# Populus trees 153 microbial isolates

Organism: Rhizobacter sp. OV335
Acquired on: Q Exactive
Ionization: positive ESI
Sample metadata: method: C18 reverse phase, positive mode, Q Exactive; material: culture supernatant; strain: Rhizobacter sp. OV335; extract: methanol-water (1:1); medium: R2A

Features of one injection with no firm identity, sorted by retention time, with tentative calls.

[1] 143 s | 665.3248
{"peakList": [[110.071, 199, "C5H8N3+"], [129.102, 228], [173.129, 171, "C8H17N2O2+"], [194.117, 194, "C11H16NO2+"], [197.129, 124, "C10H17N2O2+"], [215.139, 133, "C10H19N2O3+"], [230.139, 160, "C11H20NO4+"], [243.134, 581, "C11H19N2O4+"], [261.146, 163, "C11H21N2O5+"], [293.150, 778, "C15H21N2O4+"], [305.150, 269, "C16H21N2O4+"], [321.145, 999, "C16H21N2O5+"], [322.148, 139], [323.160, 468, "C16H23N2O5+"], [333.145, 853, "C17H21N2O5+"], [341.171, 122, "C16H25N2O6+"], [351.155, 674, "C17H23N2O6+"], [369.166, 150, "C17H25N2O7+"], [434.193, 149], [450.188, 566], [462.187, 379], [468.198, 166, "C23H32O10+•"], [480.198, 435], [498.210, 142, "C24H34O11+•"], [581.282, 662], [582.286, 149], [593.282, 358], [611.293, 390, "C28H43N4O11+ (3 H2O lost)"]]}
Assignment: C28H49N4O14+; most likely C14H24N2O7 as [2M+H]+. No structure assigned. This ion alone may not settle the call. Confidence 0.85.

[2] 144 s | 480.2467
{"peakList": [[110.071, 347, "C5H8N3+"], [129.102, 143], [156.077, 999, "C6H10N3O2+"], [159.113, 40, "C7H15N2O2+"], [184.097, 67, "C9H14NO3+"], [201.124, 71, "C9H17N2O3+"], [212.092, 456, "C10H14NO4+"], [223.156, 149, "C11H19N4O+"], [229.155, 65, "C11H21N2O3+"], [251.151, 217, "C12H19N4O2+"], [252.154, 46], [269.161, 53, "C12H21N4O3+"], [325.176, 52, "C16H25N2O5+"], [366.163, 51], [366.214, 142, "C17H28N5O4+"], [396.192, 122], [480.244, 143, "C22H34N5O7+ (precursor)"]]}
Assignment: Best ion formula, uncertain: C22H34N5O7+. Confidence 0.75.

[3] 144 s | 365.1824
{"peakList": [[110.071, 92, "C5H8N3+"], [182.118, 77, "C10H16NO2+"], [206.093, 309, "C10H12N3O2+"], [218.103, 60, "C9H16NO5+"], [234.088, 999, "C11H12N3O3+"], [235.091, 70], [252.098, 152, "C11H14N3O4+"], [302.160, 85], [319.177, 67, "C16H23N4O3+ (CH2O2 lost)"], [347.172, 43, "C17H23N4O4+ (H2O lost)"], [365.183, 368, "C17H25N4O5+ (precursor)"]]}
Assignment: C17H25N4O5+; most likely C17H24N4O5 as [M+H]+. No structure assigned. Confidence 0.75.
